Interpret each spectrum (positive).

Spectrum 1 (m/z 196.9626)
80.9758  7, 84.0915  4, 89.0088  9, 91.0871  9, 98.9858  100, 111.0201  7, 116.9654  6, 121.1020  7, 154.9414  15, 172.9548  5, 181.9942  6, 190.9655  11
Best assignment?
Likely inorganic or metal-containing ion. Confidence 0.80. Elutes at 51 s.

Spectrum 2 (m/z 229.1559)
96.0818  7 [C6H10N+ (loss of C5H11NO3)], 114.0554  6 [C5H8NO2+ (loss of C6H13NO)], 114.0929  8 [C6H12NO+ (loss of C5H9NO2)], 116.0710  3 [C5H10NO2+ (loss of C6H11NO)], 124.0758  6 [C7H10NO+ (loss of C4H11NO2)], 126.0922  3 [C7H12NO+ (loss of C4H9NO2)], 136.9572  3, 142.0879  64 [C7H12NO2+ (loss of C4H9NO)], 229.1566  100 [C11H21N2O3+ precursor]
Which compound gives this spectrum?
[M]+ of C11H21N2O3; best candidate, uncertain: Tmap, CC(C(=O)N1CCCC1C(=O)[O-])[N+](C)(C)C. Confidence 0.67. Elutes at 54 s.
Possible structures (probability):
Tmap, CC(C(=O)N1CCCC1C(=O)[O-])[N+](C)(C)C as [M]+ (0.67)
C[N+](C)(C)CCC(=O)N1CCCC1C(=O)O as [M]+ (in silico) (0.03)
none of these (0.30)

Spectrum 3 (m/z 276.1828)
74.9753  9, 81.0726  7 [C6H9+ (loss of C7H17NO5)], 84.0808  7 [C5H10N+ (loss of C8H16O5)], 85.0308  100 [C4H5O2+ (loss of C9H21NO3)], 87.9630  8, 91.0594  7, 94.9913  9, 107.9532  8, 113.0030  10, 120.0806  32 [C8H10N+ (loss of C5H16O5)], 128.9891  8, 133.9678  7, 144.1060  8, 152.9853  11, 164.9157  7, 178.0770  8, 195.1335  9, 207.9391  12
Best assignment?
Best ion formula, uncertain: C13H26NO5+. A better scan would help confirm this. Confidence 0.71. Elutes at 62 s.

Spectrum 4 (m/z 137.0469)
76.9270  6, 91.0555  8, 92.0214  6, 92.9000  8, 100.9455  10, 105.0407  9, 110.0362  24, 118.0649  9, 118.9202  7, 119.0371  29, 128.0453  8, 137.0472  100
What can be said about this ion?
C5H5N4O+; most likely C5H4N4O as [M+H]+. No structure assigned. Elutes at 68 s.

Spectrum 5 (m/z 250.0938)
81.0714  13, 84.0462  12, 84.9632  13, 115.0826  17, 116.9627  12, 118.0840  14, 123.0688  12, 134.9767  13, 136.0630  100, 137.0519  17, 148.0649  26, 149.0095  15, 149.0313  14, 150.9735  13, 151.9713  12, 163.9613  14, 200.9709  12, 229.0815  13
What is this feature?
Best ion formula, uncertain: C10H12N5O3+. Elutes at 82 s.

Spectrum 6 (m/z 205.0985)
82.0788  13, 85.0289  21 [C4H5O2+ (loss of C7H8N2)], 93.0241  9, 105.0199  11, 108.9647  11, 115.0567  12 [C9H7+ (loss of C2H6N2O2)], 118.0664  100 [C8H8N+ (loss of C3H5NO2)], 132.0859  22, 133.0059  9, 141.9951  10, 143.0773  18, 144.0815  38 [C10H10N+ (loss of CH3NO2)], 146.0610  49 [C9H8NO+ (loss of C2H5NO)], 147.0622  13, 153.0540  9, 159.0905  10, 160.0472  9, 188.0724  57 [C11H10NO2+ (loss of NH3)]
Which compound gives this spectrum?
C11H13N2O2+; most likely C11H12N2O2 as [M+H]+. No structure assigned. Class: Indoles and derivatives. Confidence 0.90. Elutes at 82 s.
Possible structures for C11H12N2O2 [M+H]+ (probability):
Tryptophan, NC(Cc1c[nH]c2ccccc12)C(=O)O (0.30)
none of these (0.70)

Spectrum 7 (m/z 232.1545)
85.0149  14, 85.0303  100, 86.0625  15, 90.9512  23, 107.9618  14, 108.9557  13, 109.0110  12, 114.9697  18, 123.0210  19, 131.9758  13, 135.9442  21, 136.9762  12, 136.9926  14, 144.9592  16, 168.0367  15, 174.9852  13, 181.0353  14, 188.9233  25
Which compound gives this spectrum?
Best ion formula, uncertain: C11H22NO4+. Much of the strong signal is not assigned to this ion. Elutes at 90 s.

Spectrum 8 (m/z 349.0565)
95.0631  6, 97.0297  22 [C5H5O2+], 105.0466  6, 107.9536  7, 119.0347  11, 126.0574  5 [C6H8NO2+], 134.0681  6, 136.0641  21, 137.0466  100, 138.0292  5, 143.9361  6, 143.9782  7, 151.0189  6, 212.1136  6, 215.9625  8, 228.0542  5, 279.9571  6, 288.9570  5
Best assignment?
[M+H]+ of C10H13N4O8P; best candidate, uncertain: Inosine-5'-monophosphate, O=c1nc[nH]c2c1ncn2C1OC(COP(=O)(O)O)C(O)C1O. Confidence 0.56. Elutes at 91 s.
Possible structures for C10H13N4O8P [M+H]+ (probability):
Inosine-5'-monophosphate, O=c1nc[nH]c2c1ncn2C1OC(COP(=O)(O)O)C(O)C1O (0.56)
inosine 3'-monophosphate, O=P(O)(O)OC1C(CO)OC(n2cnc3c(O)ncnc32)C1O (0.06)
Inosine 2'-phosphate, O=c1nc[nH]c2c1ncn2C1OC(CO)C(O)C1OP(=O)(O)O (0.04)
none of these (0.34)

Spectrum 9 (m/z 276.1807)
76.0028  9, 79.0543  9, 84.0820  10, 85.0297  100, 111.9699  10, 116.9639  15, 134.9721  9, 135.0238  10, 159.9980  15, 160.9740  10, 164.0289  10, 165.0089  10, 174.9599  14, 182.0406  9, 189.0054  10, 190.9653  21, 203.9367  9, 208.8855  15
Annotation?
Best ion formula, uncertain: C13H26NO5+. A better scan would help confirm this. Elutes at 94 s.

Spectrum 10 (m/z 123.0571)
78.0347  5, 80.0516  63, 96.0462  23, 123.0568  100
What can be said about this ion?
Mass differences fit HCN to 96.0462, HNCO to 80.0516. Small ions: 80.0516 C5H6N+. Elutes at 122 s.

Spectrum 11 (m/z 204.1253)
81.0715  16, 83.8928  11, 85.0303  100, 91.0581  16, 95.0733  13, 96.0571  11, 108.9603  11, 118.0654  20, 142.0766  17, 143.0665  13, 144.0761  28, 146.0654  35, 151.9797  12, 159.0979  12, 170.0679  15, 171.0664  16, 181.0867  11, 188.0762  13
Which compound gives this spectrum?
The ion is C9H18NO4+. A better scan would help confirm this. Much of the strong signal is not assigned to this ion. Elutes at 127 s.

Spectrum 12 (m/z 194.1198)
79.0546  23 [C6H7+ (loss of C5H9NO2)], 90.9498  26, 100.9901  9, 102.9475  31, 105.0479  26, 105.0748  14, 106.9257  11, 107.0517  72 [C7H7O+ (loss of C4H9NO)], 125.0026  10, 132.9597  11, 134.9702  18, 135.0455  100 [C8H7O2+ (loss of C3H9N)], 136.9527  14, 152.9827  10, 164.9938  15, 165.0943  10 [C10H13O2+ (loss of CH3N)], 165.9654  14, 172.9430  10
Annotation?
The ion is C11H16NO2+. A better scan would help confirm this. Confidence 0.95. Elutes at 127 s.

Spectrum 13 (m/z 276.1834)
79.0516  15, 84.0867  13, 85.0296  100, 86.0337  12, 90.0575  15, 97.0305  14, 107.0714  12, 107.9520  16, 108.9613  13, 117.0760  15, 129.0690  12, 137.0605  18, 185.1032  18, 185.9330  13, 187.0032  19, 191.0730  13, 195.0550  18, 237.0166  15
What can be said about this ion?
Best ion formula, uncertain: C13H26NO5+. A better scan would help confirm this. Elutes at 127 s.

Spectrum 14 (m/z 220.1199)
79.0513  20, 81.0304  11, 85.0668  26 [C5H9O+ (loss of C4H9NO4)], 90.0550  52 [C3H8NO2+ (loss of C6H10O3)], 95.0525  50, 96.0797  12, 98.0251  59 [C4H4NO2+ (loss of C5H14O3)], 110.0978  19 [C7H12N+ (loss of C2H6O5)], 110.9762  15, 112.0770  11 [C6H10NO+ (loss of C3H8O4)], 123.0054  14, 124.0003  12, 124.0779  68 [C7H10NO+ (loss of C2H8O4)], 135.0450  13 [C8H7O2+ (loss of CH11NO3)], 135.0808  12, 184.1026  32, 202.1082  30 [C9H16NO4+ (loss of H2O)], 220.1182  100 [C9H18NO5+ precursor]
What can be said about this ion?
[M+H]+ of C9H17NO5; best candidate, uncertain: pantothenic acid, CC(C)(CO)C(O)C(=O)NCCC(=O)O. Confidence 0.56. Elutes at 128 s.
Possible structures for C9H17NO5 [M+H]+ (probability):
pantothenic acid, CC(C)(CO)C(O)C(=O)NCCC(=O)O (0.56)
3-[(2,4-dihydroxy-4-methylpentanoyl)amino]propanoic acid, CC(C)(O)CC(O)C(=O)NCCC(=O)O (0.05)
none of these (0.39)

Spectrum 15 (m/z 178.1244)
89.9390  7, 90.9478  5, 91.0557  100 [C7H7+ (loss of C4H9NO)], 92.0569  5, 106.0474  5, 108.9557  5, 115.0365  5, 115.0548  5 [C9H7+ (loss of C2H9NO)], 117.0393  6, 119.0502  21 [C8H7O+ (loss of C3H9N)], 120.0540  10, 121.0305  6, 122.0176  5, 127.9647  5, 128.9522  6, 131.0645  8, 131.9682  7, 178.1212  41
Which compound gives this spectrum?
The ion is C11H16NO+. A better scan would help confirm this. Confidence 0.96. Elutes at 129 s.

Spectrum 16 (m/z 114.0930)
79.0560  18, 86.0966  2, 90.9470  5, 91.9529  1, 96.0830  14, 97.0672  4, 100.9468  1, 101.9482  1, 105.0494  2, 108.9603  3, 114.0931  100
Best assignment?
Mass differences fit NH3 to 97.0672, H2O to 96.0830, H2O + NH3 to 79.0560. Small ions: 96.0830 C6H10N+, 86.0966 C5H12N+. Elutes at 130 s.

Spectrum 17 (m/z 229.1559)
80.0513  27 [C5H6N+ (loss of C6H15NO3)], 81.0583  15, 82.0677  43 [C5H8N+ (loss of C6H13NO3)], 92.9856  19, 96.0829  25 [C6H10N+ (loss of C5H11NO3)], 97.0454  16, 109.0754  20 [C6H9N2+ (loss of C5H12O3)], 114.0925  48 [C6H12NO+ (loss of C5H9NO2)], 118.9460  25, 120.0468  18 [C7H6NO+ (loss of C4H15NO2)], 127.0332  66, 140.0011  15, 142.0877  100 [C7H12NO2+ (loss of C4H9NO)], 143.0386  16, 143.0947  24, 150.1033  98, 196.1080  38, 229.1568  60 [C11H21N2O3+ precursor]
Best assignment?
Best ion formula, uncertain: C11H21N2O3+. A better scan would help confirm this. Confidence 0.67. Elutes at 130 s.

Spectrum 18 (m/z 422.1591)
76.0229  80 [C2H6NS+], 79.0540  19 [C6H7+], 84.0453  86 [C4H6NO+], 84.0831  46 [C5H10N+], 85.0402  32 [C3H5N2O+], 86.0979  20 [C5H12N+], 97.0661  100 [C6H9O+], 110.0713  25 [C5H8N3+], 116.0163  42, 131.0467  18 [C4H7N2O3+], 142.0312  25, 144.0122  17 [C5H6NO2S+], 162.0252  25 [C5H8NO3S+], 177.0339  30, 179.0465  23 [C8H7N2O3+], 184.0745  21 [C7H10N3O3+], 233.0581  23, 308.0905  49 [C13H14N3O6+ (loss of C3H14O2S)]
What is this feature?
C16H28N3O8S+; most likely C16H27N3O8S as [M+H]+. No structure assigned. Confidence 0.76. Elutes at 131 s.

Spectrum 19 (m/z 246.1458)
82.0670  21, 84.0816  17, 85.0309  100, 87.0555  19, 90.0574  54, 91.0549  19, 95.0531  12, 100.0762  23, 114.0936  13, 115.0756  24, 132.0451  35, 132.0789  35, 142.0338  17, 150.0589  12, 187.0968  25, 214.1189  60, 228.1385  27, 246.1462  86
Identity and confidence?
Candidate ion formulas, none certain: C10H20N3O4+ (89% of fragment height). Top candidate: [M+H]+ of C10H19N3O4. Assuming C10H20N3O4+: fragment formulas: 228.1385 C10H18N3O3+, 214.1189 C9H16N3O3+, 132.0789 C4H10N3O2+, 132.0451 C8H6NO+, 115.0756 C6H11O2+, 114.0936 C6H12NO+, 100.0762 C5H10NO+, 91.0549 C7H7+, 90.0574 C3H8NO2+, 87.0555 C3H7N2O+, 85.0309 C4H5O2+, 84.0816 C5H10N+, 82.0670 C5H8N+. Mass differences fit H2O to 228.1385. Elutes at 133 s.

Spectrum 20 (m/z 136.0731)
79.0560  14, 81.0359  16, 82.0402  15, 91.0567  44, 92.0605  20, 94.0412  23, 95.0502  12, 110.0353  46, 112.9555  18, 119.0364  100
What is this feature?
The ion is C6H11NNaO+. Another ion of the same compound would help confirm this. Elutes at 133 s.

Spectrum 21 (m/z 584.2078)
77.0073  24 [C2H5OS+], 84.0457  54 [C4H6NO+], 84.0824  23 [C5H10N+], 110.0736  26, 118.0347  68 [C4H8NOS+], 130.0331  47 [C5H8NOS+], 130.0495  38, 131.0466  59 [C4H7N2O3+], 136.0643  43 [C5H6N5+], 142.0881  24 [C7H12NO2+], 147.0601  76 [C5H11N2OS+], 149.0757  64 [C5H13N2OS+], 177.0349  89, 185.0390  49, 231.0445  83, 325.1020  100, 454.1499  23, 584.2036  30
Identity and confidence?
C21H38N5O10S2+; most likely C21H37N5O10S2 as [M+H]+. No structure assigned. Confidence 0.86. Elutes at 134 s.
Possible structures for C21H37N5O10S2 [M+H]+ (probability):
CC(C)(CO)C(O)C(=O)NCCC(=O)NCCSSCC(NC(=O)CCC(N)C(=O)O)C(=O)NCC(=O)O (in silico) (0.20)
none of these (0.80)

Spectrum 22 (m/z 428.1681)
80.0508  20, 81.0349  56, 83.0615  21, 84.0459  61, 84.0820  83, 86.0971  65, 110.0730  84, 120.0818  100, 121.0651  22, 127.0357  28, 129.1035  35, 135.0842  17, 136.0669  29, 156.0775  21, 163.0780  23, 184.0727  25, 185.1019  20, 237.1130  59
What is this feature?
Small ions: 86.0971 C5H12N+, 84.0820 C5H10N+, 84.0459 C4H6NO+, 80.0508 C5H6N+. Often a marker: 84.0820 (lysine or pipecolate immonium), 84.0459 (glutamate or glutamine fragment); isomers are possible. Elutes at 137 s.

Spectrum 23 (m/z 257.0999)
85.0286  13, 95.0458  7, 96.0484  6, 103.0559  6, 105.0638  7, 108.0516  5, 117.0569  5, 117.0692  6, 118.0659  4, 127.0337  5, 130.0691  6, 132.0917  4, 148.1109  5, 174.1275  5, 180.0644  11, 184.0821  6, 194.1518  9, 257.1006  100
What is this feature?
Best ion formula, uncertain: C10H18NaO6+. Another ion of the same compound would help confirm this. Elutes at 139 s.

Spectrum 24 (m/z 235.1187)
79.0563  15 [C6H7+ (loss of C4H12O6)], 83.0503  96 [C5H7O+ (loss of C5H12O5)], 99.0430  9, 101.0614  100 [C5H9O2+ (loss of C5H10O4)], 107.0577  12, 111.0458  72 [C6H7O2+ (loss of C4H12O4)], 113.0618  28 [C6H9O2+ (loss of C4H10O4)], 116.0313  7, 126.0235  13, 127.0806  7, 128.9887  7, 129.0576  8 [C6H9O3+ (loss of C4H10O3)], 133.0691  7, 155.0707  86 [C8H11O3+ (loss of C2H8O3)], 173.0835  89 [C8H13O4+ (loss of C2H6O2)], 185.0101  7, 217.1095  55 [C10H17O5+ (loss of H2O)], 218.1082  8
Best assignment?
[M+H]+ of C10H18O6; best candidate, uncertain: bis(2-hydroxyethyl) hexanedioate, O=C(CCCCC(=O)OCCO)OCCO. Confidence 0.68. Elutes at 139 s.
Possible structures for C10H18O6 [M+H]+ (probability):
bis(2-hydroxyethyl) hexanedioate, O=C(CCCCC(=O)OCCO)OCCO (0.68)
none of these (0.32)

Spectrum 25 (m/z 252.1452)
83.0504  100 [C5H7O+ (loss of C5H15NO5)], 89.0622  6 [C4H9O2+ (loss of C6H13NO4)], 91.0546  5 [C7H7+ (loss of C3H15NO6)], 99.0475  9, 101.0608  46 [C5H9O2+ (loss of C5H13NO4)], 105.0712  7 [C8H9+ (loss of C2H13NO6)], 111.0450  40 [C6H7O2+ (loss of C4H15NO4)], 113.0606  14 [C6H9O2+ (loss of C4H13NO4)], 115.0553  6 [C9H7+ (loss of CH15NO6)], 120.0457  5, 127.0766  6 [C7H11O2+ (loss of C3H11NO4)], 129.0547  7 [C6H9O3+ (loss of C4H13NO3)], 155.0722  42 [C8H11O3+ (loss of C2H11NO3)], 160.0772  9, 173.0829  87 [C8H13O4+ (loss of C2H9NO2)], 174.0838  6, 199.0991  5 [C10H15O4+ (loss of 2 H2O + NH3)], 217.1093  58 [C10H17O5+ (loss of H2O + NH3)]
Which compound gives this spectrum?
[M+NH4]+ of C10H18O6; best candidate, uncertain: bis(2-hydroxyethyl) hexanedioate, O=C(CCCCC(=O)OCCO)OCCO. Confidence 0.52. Elutes at 139 s.
Possible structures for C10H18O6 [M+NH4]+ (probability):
bis(2-hydroxyethyl) hexanedioate, O=C(CCCCC(=O)OCCO)OCCO (0.52)
none of these (0.48)

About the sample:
Organism: Mus musculus
Instrument: maXis
Study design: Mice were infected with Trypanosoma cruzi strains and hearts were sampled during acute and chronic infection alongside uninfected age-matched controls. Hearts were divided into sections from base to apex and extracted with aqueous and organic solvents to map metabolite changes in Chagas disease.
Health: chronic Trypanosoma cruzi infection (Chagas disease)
Material: heart tissue
Project: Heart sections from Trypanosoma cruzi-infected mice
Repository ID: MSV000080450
